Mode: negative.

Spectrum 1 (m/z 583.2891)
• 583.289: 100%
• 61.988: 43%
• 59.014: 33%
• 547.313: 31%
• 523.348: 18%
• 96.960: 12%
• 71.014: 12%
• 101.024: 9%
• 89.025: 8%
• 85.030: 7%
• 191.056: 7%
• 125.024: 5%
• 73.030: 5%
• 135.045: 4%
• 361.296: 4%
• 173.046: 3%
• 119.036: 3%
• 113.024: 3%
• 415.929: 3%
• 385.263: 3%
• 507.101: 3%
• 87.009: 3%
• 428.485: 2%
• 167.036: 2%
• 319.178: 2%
Neutral losses: HCl to 547.313. Fragments with one fitting formula: 173.046 C7H9O5-, 125.024 C6H5O3-, 101.024 C4H5O3-, 89.025 C3H5O3-, 85.030 C4H5O2-, 73.030 C3H5O2-, 71.014 C3H3O2-, 59.014 C2H3O2-. Commonly read as 89.025 (lactate), though other structures fit. CE 27.5.

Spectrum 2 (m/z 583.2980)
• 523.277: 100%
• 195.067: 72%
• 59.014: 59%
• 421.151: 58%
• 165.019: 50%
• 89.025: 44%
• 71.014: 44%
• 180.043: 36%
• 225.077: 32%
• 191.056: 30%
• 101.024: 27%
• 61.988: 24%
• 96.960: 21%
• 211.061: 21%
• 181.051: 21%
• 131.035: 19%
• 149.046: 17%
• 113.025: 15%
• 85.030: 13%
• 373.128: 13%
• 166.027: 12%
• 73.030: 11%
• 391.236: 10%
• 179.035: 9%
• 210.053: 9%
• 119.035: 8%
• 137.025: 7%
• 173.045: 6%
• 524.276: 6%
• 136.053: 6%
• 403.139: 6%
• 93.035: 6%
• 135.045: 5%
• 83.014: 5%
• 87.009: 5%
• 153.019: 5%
Neutral losses: C2H4O2 to 523.277. Fragments with one fitting formula: 149.046 C5H9O5-, 131.035 C5H7O4-, 113.025 C5H5O3-, 101.024 C4H5O3-, 89.025 C3H5O3-, 85.030 C4H5O2-, 71.014 C3H3O2-, 59.014 C2H3O2-. Commonly read as 113.025 (hexuronic acid or hexose fragment), 89.025 (lactate), though other structures fit. CE 27.5.

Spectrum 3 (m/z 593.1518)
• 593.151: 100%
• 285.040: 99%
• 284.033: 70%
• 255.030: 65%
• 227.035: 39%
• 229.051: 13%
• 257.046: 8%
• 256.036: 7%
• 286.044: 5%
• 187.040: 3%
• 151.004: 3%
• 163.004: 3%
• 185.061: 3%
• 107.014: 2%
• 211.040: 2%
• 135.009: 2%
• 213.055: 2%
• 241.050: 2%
Main product ions: 285.040 C15H9O6-, 227.035 C13H7O4-. [M-H]- of C27H30O15; a weak lead is kaempferol-3-O-rutinoside, CC1OC(OCC2OC(Oc3c(-c4ccc(O)cc4)oc4cc(O)cc(O)c4c3=O)C(O)C(O)C2O)C(O)C(O)C1O or something close to it. Class: Flavonoids. CE 27.5.
Candidates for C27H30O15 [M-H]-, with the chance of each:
kaempferol-3-O-rutinoside, CC1OC(OCC2OC(Oc3c(-c4ccc(O)cc4)oc4cc(O)cc(O)c4c3=O)C(O)C(O)C2O)C(O)C(O)C1O (67%)
Kaempferol-3-O-glucoside-3''-rhamnoside, CC1OC(OC2C(O)C(CO)OC(Oc3c(-c4ccc(O)cc4)oc4cc(O)cc(O)c4c3=O)C2O)C(O)C(O)C1O (3%)
Kaempferol-7-O-neohesperidoside, CC1OC(OC2C(Oc3c(-c4ccc(O)cc4)oc4cc(O)cc(O)c4c3=O)OC(CO)C(O)C2O)C(O)C(O)C1O (3%)
other (27%)

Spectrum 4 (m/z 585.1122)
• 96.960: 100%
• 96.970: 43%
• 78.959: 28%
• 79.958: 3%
Reads as inorganic or metal-containing ion. CE 27.5.

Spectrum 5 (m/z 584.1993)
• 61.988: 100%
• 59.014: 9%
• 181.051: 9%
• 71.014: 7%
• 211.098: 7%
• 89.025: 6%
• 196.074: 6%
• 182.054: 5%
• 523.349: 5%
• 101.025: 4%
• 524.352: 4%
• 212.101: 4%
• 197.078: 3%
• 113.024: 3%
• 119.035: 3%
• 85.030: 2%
Fragments with one fitting formula: 89.025 C3H5O3-, 71.014 C3H3O2-, 59.014 C2H3O2-. CE 27.5.

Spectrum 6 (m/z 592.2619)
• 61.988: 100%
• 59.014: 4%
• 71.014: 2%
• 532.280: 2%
Ranked ion formulas (unconfirmed): C26H42NO14- (85% of fragment height). CE 27.5.

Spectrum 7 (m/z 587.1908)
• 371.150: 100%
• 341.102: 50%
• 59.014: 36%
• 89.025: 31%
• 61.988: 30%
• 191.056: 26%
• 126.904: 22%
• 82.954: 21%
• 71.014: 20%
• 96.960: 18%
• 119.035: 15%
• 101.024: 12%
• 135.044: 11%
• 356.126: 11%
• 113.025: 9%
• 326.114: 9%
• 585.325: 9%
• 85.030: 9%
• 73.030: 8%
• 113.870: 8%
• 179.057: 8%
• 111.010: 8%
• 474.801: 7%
Fragments with one fitting formula: 119.035 C4H7O4-, 113.025 C5H5O3-, 89.025 C3H5O3-, 85.030 C4H5O2-, 73.030 C3H5O2-, 71.014 C3H3O2-, 59.014 C2H3O2-. Commonly read as 89.025 (lactate), though other structures fit. CE 27.5.

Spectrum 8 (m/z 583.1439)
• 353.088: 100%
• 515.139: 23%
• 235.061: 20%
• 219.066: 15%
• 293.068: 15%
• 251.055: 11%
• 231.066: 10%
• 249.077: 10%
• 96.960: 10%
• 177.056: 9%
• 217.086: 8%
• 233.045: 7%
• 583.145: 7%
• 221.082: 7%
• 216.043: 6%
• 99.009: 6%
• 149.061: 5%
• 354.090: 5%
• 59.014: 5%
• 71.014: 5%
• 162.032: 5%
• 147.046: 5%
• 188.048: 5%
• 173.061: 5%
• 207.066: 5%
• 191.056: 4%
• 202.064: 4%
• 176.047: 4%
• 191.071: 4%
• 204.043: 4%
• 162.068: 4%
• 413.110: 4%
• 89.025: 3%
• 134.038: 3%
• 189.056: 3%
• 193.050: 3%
Fragments with one fitting formula: 99.009 C4H3O3-, 71.014 C3H3O2-, 59.014 C2H3O2-. CE 27.5.

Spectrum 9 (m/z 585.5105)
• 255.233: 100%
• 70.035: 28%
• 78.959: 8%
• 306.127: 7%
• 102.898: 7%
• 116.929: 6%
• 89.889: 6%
Tentative composition C35H69O6-. CE 27.5.

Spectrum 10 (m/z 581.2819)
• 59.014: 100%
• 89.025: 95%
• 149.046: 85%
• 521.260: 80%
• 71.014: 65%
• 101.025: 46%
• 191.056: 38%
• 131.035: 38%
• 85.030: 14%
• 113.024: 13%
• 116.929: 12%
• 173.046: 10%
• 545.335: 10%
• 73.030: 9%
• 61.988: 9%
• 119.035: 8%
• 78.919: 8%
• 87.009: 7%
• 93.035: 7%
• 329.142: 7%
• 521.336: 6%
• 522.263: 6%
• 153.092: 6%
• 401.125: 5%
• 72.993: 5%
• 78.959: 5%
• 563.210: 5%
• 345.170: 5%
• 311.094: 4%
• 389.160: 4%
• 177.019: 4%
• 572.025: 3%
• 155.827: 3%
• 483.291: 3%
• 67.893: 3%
Tentative composition C26H45O14-. CE 27.5.

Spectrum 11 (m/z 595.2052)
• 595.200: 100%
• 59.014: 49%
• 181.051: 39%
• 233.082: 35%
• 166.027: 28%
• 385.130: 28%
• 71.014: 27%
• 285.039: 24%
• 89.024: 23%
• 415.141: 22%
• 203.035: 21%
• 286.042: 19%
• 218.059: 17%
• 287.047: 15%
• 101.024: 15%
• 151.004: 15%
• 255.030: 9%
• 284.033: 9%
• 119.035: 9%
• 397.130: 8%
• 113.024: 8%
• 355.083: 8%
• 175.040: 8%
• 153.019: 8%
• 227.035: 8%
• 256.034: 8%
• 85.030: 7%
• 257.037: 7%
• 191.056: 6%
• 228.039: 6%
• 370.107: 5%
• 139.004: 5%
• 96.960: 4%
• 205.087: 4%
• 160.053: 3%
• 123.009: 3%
Fragments with one fitting formula: 113.024 C5H5O3-, 101.024 C4H5O3-, 89.024 C3H5O3-, 85.030 C4H5O2-, 71.014 C3H3O2-, 59.014 C2H3O2-. Commonly read as 113.024 (hexuronic acid or hexose fragment), 89.024 (lactate), though other structures fit. CE 27.5.

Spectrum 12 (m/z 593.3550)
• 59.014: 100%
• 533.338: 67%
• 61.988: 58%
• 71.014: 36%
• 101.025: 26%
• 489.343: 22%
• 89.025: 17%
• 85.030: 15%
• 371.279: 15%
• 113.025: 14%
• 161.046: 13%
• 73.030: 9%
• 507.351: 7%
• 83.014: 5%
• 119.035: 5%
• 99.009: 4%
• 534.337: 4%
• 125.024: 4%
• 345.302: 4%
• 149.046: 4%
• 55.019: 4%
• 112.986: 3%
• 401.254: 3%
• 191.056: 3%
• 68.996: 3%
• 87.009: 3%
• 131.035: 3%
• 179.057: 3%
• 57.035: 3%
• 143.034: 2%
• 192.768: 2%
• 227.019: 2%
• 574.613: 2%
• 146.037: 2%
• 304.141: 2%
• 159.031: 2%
Tentative composition C29H53O12-. CE 27.5.

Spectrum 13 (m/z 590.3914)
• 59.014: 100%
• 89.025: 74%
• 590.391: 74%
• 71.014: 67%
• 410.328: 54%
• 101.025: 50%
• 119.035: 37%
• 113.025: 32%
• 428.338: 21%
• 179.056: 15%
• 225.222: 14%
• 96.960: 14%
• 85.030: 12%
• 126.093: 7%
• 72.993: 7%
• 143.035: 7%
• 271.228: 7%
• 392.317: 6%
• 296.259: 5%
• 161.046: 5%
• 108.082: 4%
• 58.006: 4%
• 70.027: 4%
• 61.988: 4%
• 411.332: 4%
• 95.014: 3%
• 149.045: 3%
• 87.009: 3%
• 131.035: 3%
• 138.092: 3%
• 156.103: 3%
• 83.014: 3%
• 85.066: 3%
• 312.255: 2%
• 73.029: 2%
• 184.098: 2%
Neutral losses: C6H10O5 to 428.338, C6H12O6 to 410.328. Peaks explained: 410.328 C24H44NO4-, 89.025 C3H5O3-, 71.014 C3H3O2-, 59.014 C2H3O2-. Probably HexCer 24:1;O4, C30H57NO10, as [M-H]-. CE 27.5.

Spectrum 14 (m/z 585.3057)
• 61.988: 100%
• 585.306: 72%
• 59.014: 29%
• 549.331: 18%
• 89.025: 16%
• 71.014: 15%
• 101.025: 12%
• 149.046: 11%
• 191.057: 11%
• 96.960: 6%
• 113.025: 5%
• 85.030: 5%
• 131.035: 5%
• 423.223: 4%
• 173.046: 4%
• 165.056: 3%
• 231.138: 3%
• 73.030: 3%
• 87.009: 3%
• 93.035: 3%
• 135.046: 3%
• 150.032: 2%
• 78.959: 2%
Neutral losses: HCl to 549.331. Fragments with one fitting formula: 149.046 C5H9O5-, 113.025 C5H5O3-, 101.025 C4H5O3-, 89.025 C3H5O3-, 71.014 C3H3O2-, 59.014 C2H3O2-. Commonly read as 89.025 (lactate), though other structures fit. Ranked ion formulas (unconfirmed): C28H46ClN4O7- (93% of fragment height). CE 27.5.

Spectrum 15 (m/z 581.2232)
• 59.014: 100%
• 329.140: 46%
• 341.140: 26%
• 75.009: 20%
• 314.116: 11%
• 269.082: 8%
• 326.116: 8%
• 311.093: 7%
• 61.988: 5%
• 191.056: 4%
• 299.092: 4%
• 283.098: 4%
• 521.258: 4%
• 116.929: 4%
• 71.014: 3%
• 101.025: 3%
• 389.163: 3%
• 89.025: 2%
Main product ions: 341.140 C20H21O5-, 329.140 C19H21O5-, 75.009 C2H3O3-, 59.014 C2H3O2-. Tentative composition C28H37O13-. CE 27.5.

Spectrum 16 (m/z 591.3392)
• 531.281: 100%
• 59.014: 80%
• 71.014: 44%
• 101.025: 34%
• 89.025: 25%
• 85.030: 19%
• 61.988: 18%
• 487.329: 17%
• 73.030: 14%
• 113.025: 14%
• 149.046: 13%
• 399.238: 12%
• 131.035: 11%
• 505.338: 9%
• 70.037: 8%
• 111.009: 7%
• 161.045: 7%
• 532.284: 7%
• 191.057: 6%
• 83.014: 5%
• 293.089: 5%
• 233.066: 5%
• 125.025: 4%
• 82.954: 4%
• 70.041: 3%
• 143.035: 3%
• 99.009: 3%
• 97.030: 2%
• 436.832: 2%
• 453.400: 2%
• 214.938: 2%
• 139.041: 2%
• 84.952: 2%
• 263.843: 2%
Ranked ion formulas (unconfirmed): C29H51O12- (85% of fragment height). Assuming C29H51O12-: assigned ions: 531.281 C26H43O11-, 71.014 C3H3O2-, 59.014 C2H3O2-. CE 27.5.

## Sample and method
Species named by the depositors: Ilex latifolia
Mass spectrometer: Q Exactive
Dataset: Reference metabolome of Ilex latifolia, several tissues, redundant spectra removed
